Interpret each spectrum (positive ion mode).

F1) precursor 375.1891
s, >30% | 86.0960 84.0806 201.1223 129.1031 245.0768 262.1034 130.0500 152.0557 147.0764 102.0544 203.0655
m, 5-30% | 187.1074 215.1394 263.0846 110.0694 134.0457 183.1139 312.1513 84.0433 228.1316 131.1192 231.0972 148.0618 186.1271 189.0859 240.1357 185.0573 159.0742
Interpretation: Ion C15H27N4O7+, likely [M+H]+ of C15H26N4O7; structure open. A better scan would help confirm this. It comes off at 0.9 min.
Candidates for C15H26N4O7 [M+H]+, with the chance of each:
  5% Leu-Asn-Glu, CC(C)CC(N)C(=O)NC(CC(N)=O)C(=O)NC(CCC(=O)O)C(=O)O
  5% Ile-Asn-Glu, CCC(C)C(N)C(=O)NC(CC(N)=O)C(=O)NC(CCC(=O)O)C(=O)O
  90% other
Peak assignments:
  m/z 84.0806 C5H10N+
  m/z 86.0960 C5H12N+
  m/z 102.0544 C4H8NO2+
  m/z 129.1031 C6H13N2O+
  m/z 130.0500 C5H8NO3+
  m/z 134.0457 C4H8NO4+
  m/z 147.0764 C5H11N2O3+
  m/z 152.0557 C4H10NO5+
  m/z 185.0573 C10H7N3O+•
  m/z 186.1271 C13H16N+
  m/z 187.1074 C8H15N2O3+
  m/z 189.0859 C7H13N2O4+
  m/z 201.1223 C9H17N2O3+
  m/z 203.0655 C7H11N2O5+
  m/z 215.1394 C10H19N2O3+
  m/z 231.0972 C9H15N2O5+
  m/z 245.0768 C9H13N2O6+
  m/z 262.1034 C9H16N3O6+

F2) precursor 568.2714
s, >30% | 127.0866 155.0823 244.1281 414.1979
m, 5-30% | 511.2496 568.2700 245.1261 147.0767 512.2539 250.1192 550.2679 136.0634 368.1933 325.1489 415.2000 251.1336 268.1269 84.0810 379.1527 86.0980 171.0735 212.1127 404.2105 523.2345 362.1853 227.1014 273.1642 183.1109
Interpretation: Ion C24H38N7O9+, likely [M+H]+ of C24H37N7O9; structure open. It comes off at 1.0 min.
Candidates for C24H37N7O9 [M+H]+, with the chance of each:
  11% NCC(=O)N1CCCC1C(=O)N1CC(O)CC1C(=O)NCC(=O)N1CCCC1C(=O)NC(CCC(N)=O)C(=O)O (in silico)
  89% other
Peak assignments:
  m/z 84.0810 C5H10N+
  m/z 127.0866 C6H11N2O+
  m/z 136.0634 C7H8N2O+•
  m/z 147.0767 C5H11N2O3+
  m/z 155.0823 C7H11N2O2+
  m/z 212.1127 C7H18NO6+
  m/z 250.1192 C12H16N3O3+
  m/z 362.1853 C22H24N3O2+
  m/z 404.2105 C11H30N7O9+
  m/z 414.1979 C17H28N5O7+
  m/z 511.2496 C22H35N6O8+ (C2H3NO lost)
  m/z 568.2700 C24H38N7O9+ precursor

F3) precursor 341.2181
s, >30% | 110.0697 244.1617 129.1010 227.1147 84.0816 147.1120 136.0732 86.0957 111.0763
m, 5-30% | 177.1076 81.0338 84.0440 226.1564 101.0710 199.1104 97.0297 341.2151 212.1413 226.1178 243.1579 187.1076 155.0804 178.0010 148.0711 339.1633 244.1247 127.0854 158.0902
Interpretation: Best ion formula, uncertain: C16H29N4O4+. A better scan would help confirm this. It comes off at 1.0 min.

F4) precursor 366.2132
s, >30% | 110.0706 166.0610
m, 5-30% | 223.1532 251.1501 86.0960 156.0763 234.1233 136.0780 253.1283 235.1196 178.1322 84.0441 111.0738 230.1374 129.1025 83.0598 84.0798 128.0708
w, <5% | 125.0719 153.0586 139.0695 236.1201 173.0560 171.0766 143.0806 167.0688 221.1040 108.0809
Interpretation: [M+H]+ of C17H27N5O4; a weak lead is CCC(C)C(N)C(=O)NC(Cc1cnc[nH]1)C(=O)N1CCCC1C(=O)O or something close to it. It comes off at 1.0 min.
Candidates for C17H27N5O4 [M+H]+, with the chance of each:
  30% CC(C)CC(N)C(=O)NC(Cc1cnc[nH]1)C(=O)N1CCCC1C(=O)O
  20% CCC(C)C(N)C(=O)NC(Cc1cnc[nH]1)C(=O)N1CCCC1C(=O)O
  50% other
Peak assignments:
  m/z 83.0598 C4H7N2+
  m/z 84.0441 C4H6NO+
  m/z 84.0798 C5H10N+
  m/z 86.0960 C5H12N+
  m/z 110.0706 C5H8N3+
  m/z 125.0719 C6H9N2O+
  m/z 128.0708 C6H10NO2+
  m/z 129.1025 C6H13N2O+
  m/z 156.0763 C6H10N3O2+
  m/z 166.0610 C7H8N3O2+
  m/z 234.1233 C12H16N3O2+
  m/z 235.1196 C11H15N4O2+
  m/z 251.1501 C12H19N4O2+
  m/z 253.1283 C11H17N4O3+

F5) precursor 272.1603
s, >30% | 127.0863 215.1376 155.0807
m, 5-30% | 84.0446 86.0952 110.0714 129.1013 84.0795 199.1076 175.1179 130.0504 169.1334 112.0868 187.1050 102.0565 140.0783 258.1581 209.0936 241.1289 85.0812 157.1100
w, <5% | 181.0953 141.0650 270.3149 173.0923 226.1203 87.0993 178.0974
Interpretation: [M+H]+ of C12H21N3O4; a weak lead is Gly-Pro-Val, CC(C)C(NC(=O)C1CCCN1C(=O)CN)C(=O)O or something close to it. It comes off at 1.0 min.
Candidates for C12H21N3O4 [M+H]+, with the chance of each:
  63% Gly-Pro-Val, CC(C)C(NC(=O)C1CCCN1C(=O)CN)C(=O)O
  37% other
Peak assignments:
  m/z 84.0446 C4H6NO+
  m/z 110.0714 C5H8N3+
  m/z 112.0868 C5H10N3+
  m/z 127.0863 C6H11N2O+
  m/z 129.1013 C6H13N2O+
  m/z 130.0504 C5H8NO3+
  m/z 141.0650 C6H9N2O2+
  m/z 155.0807 C7H11N2O2+
  m/z 169.1334 C9H17N2O+
  m/z 173.0923 C7H13N2O3+ (C5H9NO lost)
  m/z 199.1076 C9H15N2O3+ (C3H7NO lost)

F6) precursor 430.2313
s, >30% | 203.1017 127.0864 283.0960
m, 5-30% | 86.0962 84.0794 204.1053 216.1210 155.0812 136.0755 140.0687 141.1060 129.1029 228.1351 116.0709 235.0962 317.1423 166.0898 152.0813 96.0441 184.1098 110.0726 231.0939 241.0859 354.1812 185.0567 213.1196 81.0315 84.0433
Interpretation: Ion C18H32N5O7+, likely [M+H]+ of C18H31N5O7; structure open. Likely class: Polypeptides. A better scan would help confirm this. It comes off at 1.0 min.
Peak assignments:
  m/z 86.0962 C5H12N+
  m/z 96.0441 C5H6NO+
  m/z 116.0709 C5H10NO2+
  m/z 127.0864 C6H11N2O+
  m/z 129.1029 C6H13N2O+
  m/z 136.0755 C8H10NO+
  m/z 140.0687 C5H8N4O+•
  m/z 152.0813 C7H10N3O+
  m/z 155.0812 C7H11N2O2+
  m/z 185.0567 C7H9N2O4+
  m/z 203.1017 C8H15N2O4+
  m/z 213.1196 C5H17N4O5+
  m/z 228.1351 C10H18N3O3+
  m/z 231.0939 C4H15N4O7+
  m/z 235.0962 C13H15O4+
  m/z 241.0859 C15H13O3+
  m/z 283.0960 C15H13N3O3+•

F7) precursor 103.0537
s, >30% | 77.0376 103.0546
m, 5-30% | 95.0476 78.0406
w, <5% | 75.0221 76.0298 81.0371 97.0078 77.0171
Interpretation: Ion formula C8H7+; adduct and structure open. A better scan would help confirm this. It comes off at 1.0 min.
Peak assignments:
  m/z 77.0376 C6H5+ (C2H2 lost)
  m/z 103.0546 C8H7+ precursor

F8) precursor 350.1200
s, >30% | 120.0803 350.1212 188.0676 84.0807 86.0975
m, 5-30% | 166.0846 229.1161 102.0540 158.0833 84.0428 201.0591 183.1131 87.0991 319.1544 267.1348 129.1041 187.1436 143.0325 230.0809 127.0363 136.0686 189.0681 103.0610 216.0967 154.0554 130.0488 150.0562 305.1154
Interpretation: Best ion formula, uncertain: C15H21NNaO7+. A better scan would help confirm this. It comes off at 1.1 min.
Peak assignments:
  m/z 84.0428 C2H7NNaO+
  m/z 84.0807 C5H10N+
  m/z 102.0540 C4H8NO2+
  m/z 120.0803 C8H10N+
  m/z 127.0363 C4H8NaO3+
  m/z 166.0846 C7H13NNaO2+
  m/z 188.0676 C9H11NNaO2+
  m/z 230.0809 C13H12NO3+
  m/z 350.1212 C15H21NNaO7+ precursor

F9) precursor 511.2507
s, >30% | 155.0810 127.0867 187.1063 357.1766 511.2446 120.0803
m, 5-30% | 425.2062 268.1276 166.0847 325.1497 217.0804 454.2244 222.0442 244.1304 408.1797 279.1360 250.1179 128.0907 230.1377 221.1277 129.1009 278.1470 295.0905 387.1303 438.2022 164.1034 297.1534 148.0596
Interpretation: [M+H]+ of C22H34N6O8; a weak lead is CC(NC(=O)C1CCCN1C(=O)CNC(=O)C1CC(O)CN1C(=O)C1CCCN1C(=O)CN)C(=O)O or something close to it. It comes off at 1.1 min.
Candidates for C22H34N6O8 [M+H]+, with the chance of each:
  65% CC(NC(=O)C1CCCN1C(=O)CNC(=O)C1CC(O)CN1C(=O)C1CCCN1C(=O)CN)C(=O)O
  35% other
Peak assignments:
  m/z 120.0803 C8H10N+
  m/z 127.0867 C6H11N2O+
  m/z 148.0596 C5H10NO4+
  m/z 155.0810 C7H11N2O2+
  m/z 164.1034 C5H14N3O3+
  m/z 166.0847 C7H10N4O+•
  m/z 217.0804 C6H11N5O4+•
  m/z 221.1277 C12H17N2O2+
  m/z 230.1377 C11H20NO4+
  m/z 250.1179 C12H16N3O3+
  m/z 279.1360 C15H15N6+
  m/z 325.1497 C14H21N4O5+
  m/z 357.1766 C15H25N4O6+

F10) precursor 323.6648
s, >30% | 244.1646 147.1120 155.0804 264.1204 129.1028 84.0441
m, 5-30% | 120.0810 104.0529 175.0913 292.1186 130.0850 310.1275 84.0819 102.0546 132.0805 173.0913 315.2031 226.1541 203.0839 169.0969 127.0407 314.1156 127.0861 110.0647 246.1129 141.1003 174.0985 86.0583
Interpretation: By mass alone: 120.0810 C8H10N+, 102.0546 C4H8NO2+, 84.0441 C4H6NO+. Commonly read as 120.0810 (phenylalanine immonium), 84.0441 (glutamate or glutamine fragment), though other structures fit. It comes off at 1.1 min.

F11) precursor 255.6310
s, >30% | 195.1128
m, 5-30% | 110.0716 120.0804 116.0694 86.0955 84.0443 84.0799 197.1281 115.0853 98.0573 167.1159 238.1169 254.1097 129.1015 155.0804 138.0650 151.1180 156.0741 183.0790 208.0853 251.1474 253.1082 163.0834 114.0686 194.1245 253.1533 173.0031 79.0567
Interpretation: Unknown. It comes off at 1.1 min.

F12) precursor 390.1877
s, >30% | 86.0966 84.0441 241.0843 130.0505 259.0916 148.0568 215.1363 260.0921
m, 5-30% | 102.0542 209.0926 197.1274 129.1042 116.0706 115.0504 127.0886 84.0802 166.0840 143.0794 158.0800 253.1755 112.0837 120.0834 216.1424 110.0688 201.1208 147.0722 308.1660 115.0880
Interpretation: [M+H]+ of C16H27N3O8; a weak lead is Glu-Leu-Glu, CC(C)CC(NC(=O)C(N)CCC(=O)O)C(=O)NC(CCC(=O)O)C(=O)O or something close to it. Likely class: Polypeptides. A better scan would help confirm this. It comes off at 1.1 min.
Candidates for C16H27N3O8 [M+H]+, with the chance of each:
  52% Glu-Leu-Glu, CC(C)CC(NC(=O)C(N)CCC(=O)O)C(=O)NC(CCC(=O)O)C(=O)O
  3% Glu-Ile-Glu, CCC(C)C(NC(=O)C(N)CCC(=O)O)C(=O)NC(CCC(=O)O)C(=O)O
  45% other
Peak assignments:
  m/z 84.0441 C4H6NO+
  m/z 84.0802 C5H10N+
  m/z 86.0966 C5H12N+
  m/z 102.0542 C4H8NO2+
  m/z 115.0504 C4H7N2O2+
  m/z 116.0706 C5H10NO2+
  m/z 130.0505 C5H8NO3+
  m/z 197.1274 C10H17N2O2+
  m/z 209.0926 C10H13N2O3+
  m/z 241.0843 C13H11N3O2+•
  m/z 253.1755 C10H25N2O5+
  m/z 259.0916 C10H15N2O6+
  m/z 260.0921 C14H14NO4+

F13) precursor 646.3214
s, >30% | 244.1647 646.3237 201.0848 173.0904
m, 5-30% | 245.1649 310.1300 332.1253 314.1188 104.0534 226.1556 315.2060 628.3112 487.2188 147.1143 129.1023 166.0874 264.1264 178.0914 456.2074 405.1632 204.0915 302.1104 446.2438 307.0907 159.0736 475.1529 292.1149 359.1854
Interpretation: [M+H]+ of C27H47N7O9S; a weak lead is CSCCC(NC(=O)C(C)NC(=O)C(N)CCC(=O)O)C(=O)NC(C)C(=O)N1CCCC1C(=O)NC(CCCCN)C(=O)O or something close to it. Likely class: Polypeptides. A better scan would help confirm this. It comes off at 1.1 min.
Candidates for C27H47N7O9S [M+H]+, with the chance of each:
  66% CSCCC(NC(=O)C(C)NC(=O)C(N)CCC(=O)O)C(=O)NC(C)C(=O)N1CCCC1C(=O)NC(CCCCN)C(=O)O
  34% other
Peak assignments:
  m/z 104.0534 C4H10NS+
  m/z 129.1023 C6H13N2O+
  m/z 201.0848 C6H11N5O3+•
  m/z 204.0915 C6H14N5OS+
  m/z 226.1556 C11H20N3O2+
  m/z 244.1647 C11H22N3O3+
  m/z 245.1649 C15H21N2O+
  m/z 302.1104 C10H16N5O6+
  m/z 315.2060 C19H27N2O2+
  m/z 628.3112 C27H46N7O8S+ (H2O lost)
  m/z 646.3237 C27H48N7O9S+ precursor

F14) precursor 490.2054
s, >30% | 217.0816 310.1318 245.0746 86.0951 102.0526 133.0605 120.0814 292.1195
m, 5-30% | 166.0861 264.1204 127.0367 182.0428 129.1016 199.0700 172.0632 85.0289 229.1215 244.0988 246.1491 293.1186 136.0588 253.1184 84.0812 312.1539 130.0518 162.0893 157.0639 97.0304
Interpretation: By mass alone: 120.0814 C8H10N+, 85.0289 C4H5O2+, 84.0812 C5H10N+. Commonly read as 120.0814 (phenylalanine immonium), though other structures fit. It comes off at 1.1 min.

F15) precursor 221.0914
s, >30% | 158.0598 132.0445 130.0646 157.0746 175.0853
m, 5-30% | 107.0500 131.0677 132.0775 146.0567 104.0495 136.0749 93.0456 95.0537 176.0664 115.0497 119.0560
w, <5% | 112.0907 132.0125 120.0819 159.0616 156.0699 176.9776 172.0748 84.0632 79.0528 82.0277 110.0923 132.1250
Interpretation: Tentatively Oxindolylalanine, NC(CC1C(=O)Nc2ccccc21)C(=O)O (C11H12N2O3, [M+H]+). It comes off at 1.2 min.
Candidates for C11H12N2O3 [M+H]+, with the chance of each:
  53% Oxindolylalanine, NC(CC1C(=O)Nc2ccccc21)C(=O)O
  47% other
Peak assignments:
  m/z 93.0456 C5H5N2+
  m/z 104.0495 C7H6N+
  m/z 107.0500 C7H7O+
  m/z 115.0497 C4H7N2O2+
  m/z 130.0646 C9H8N+ (C2H5NO3 lost)
  m/z 132.0445 C8H6NO+ (C3H7NO2 lost)
  m/z 136.0749 C8H10NO+ (C3H3NO2 lost)
  m/z 158.0598 C10H8NO+ (CH5NO2 lost)

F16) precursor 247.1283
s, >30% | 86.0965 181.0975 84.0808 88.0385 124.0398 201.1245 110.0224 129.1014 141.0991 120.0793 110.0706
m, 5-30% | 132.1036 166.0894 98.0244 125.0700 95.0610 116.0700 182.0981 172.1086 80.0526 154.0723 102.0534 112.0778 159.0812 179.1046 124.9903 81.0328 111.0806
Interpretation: Best ion formula, uncertain: C10H19N2O5+. Likely class: Carboxylic acids and derivatives. It comes off at 1.2 min.
Candidates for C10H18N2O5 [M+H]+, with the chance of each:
  15% aspartylleucine, CC(C)CC(NC(=O)C(N)CC(=O)O)C(=O)O
  8% Asp-Ile, CCC(C)C(NC(=O)C(N)CC(=O)O)C(=O)O
  4% Leu-Asp, CC(C)CC(N)C(=O)NC(CC(=O)O)C(=O)O
  73% other
Peak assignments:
  m/z 81.0328 C5H5O+
  m/z 84.0808 C5H10N+
  m/z 86.0965 C5H12N+
  m/z 88.0385 C3H6NO2+
  m/z 95.0610 C5H7N2+
  m/z 98.0244 C4H4NO2+
  m/z 111.0806 C7H11O+
  m/z 116.0700 C5H10NO2+
  m/z 124.0398 C6H6NO2+
  m/z 125.0700 C6H9N2O+
  m/z 129.1014 C6H13N2O+
  m/z 181.0975 C9H13N2O2+ (CH6O3 lost)
  m/z 201.1245 C9H17N2O3+ (CH2O2 lost)

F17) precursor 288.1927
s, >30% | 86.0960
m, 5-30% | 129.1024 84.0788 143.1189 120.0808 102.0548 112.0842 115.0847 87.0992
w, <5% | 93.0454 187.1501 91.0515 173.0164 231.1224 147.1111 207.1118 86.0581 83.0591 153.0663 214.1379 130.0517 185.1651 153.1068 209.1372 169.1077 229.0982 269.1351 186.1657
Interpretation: Ion C13H26N3O4+, likely [M+H]+ of C13H25N3O4; structure open. Likely class: Carboxylic acids and derivatives. It comes off at 1.2 min.
Candidates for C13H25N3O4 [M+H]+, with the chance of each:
  20% Leu-Gly-Val, CC(C)CC(N)C(=O)NCC(=O)NC(C(=O)O)C(C)C
  9% Gly-Ile-Val, CCC(C)C(NC(=O)CN)C(=O)NC(C(=O)O)C(C)C
  5% Gly-Val-Ile, CCC(C)C(NC(=O)C(NC(=O)CN)C(C)C)C(=O)O
  66% other
Peak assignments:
  m/z 86.0960 C5H12N+
  m/z 93.0454 C5H5N2+
  m/z 102.0548 C4H8NO2+
  m/z 120.0808 C8H10N+
  m/z 129.1024 C6H13N2O+

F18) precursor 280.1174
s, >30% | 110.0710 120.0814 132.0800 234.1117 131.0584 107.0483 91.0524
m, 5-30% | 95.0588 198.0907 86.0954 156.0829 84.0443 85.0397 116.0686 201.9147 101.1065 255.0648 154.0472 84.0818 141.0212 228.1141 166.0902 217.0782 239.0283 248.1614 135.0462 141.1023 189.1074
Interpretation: Best ion formula, uncertain: C14H18NO5+. Some main peaks are unassigned, so the spectrum may be mixed. It comes off at 1.2 min.

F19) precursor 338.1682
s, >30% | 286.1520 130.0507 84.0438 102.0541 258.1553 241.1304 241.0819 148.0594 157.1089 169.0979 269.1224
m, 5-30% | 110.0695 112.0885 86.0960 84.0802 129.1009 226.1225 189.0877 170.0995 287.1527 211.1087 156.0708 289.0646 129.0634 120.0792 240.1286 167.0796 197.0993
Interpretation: Best ion formula, uncertain: C14H25N3NaO5+. This ion alone may not settle the call. It comes off at 1.2 min.
Peak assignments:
  m/z 84.0438 C4H6NO+
  m/z 84.0802 C5H10N+
  m/z 86.0960 C5H12N+
  m/z 102.0541 C4H8NO2+
  m/z 110.0695 C3H9N3Na+
  m/z 120.0792 C6H11NNa+
  m/z 129.0634 C3H10N2NaO2+
  m/z 130.0507 C5H8NO3+
  m/z 167.0796 C6H12N2NaO2+
  m/z 241.0819 C10H13N2O5+ (C4H12NNa lost)

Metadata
Species: Gardnerella vaginalis
MS platform: maXis
Study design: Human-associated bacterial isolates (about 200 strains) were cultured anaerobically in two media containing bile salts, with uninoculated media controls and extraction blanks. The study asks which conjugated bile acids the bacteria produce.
Time: 72 h anaerobic incubation
Strain: Gardnerella vaginalis JCP7659
Extract: methanol
Method: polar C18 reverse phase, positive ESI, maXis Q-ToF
Material: bacterial culture
Medium: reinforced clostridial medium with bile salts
Dataset: Human-associated bacteria cultured with bile acids
Keywords: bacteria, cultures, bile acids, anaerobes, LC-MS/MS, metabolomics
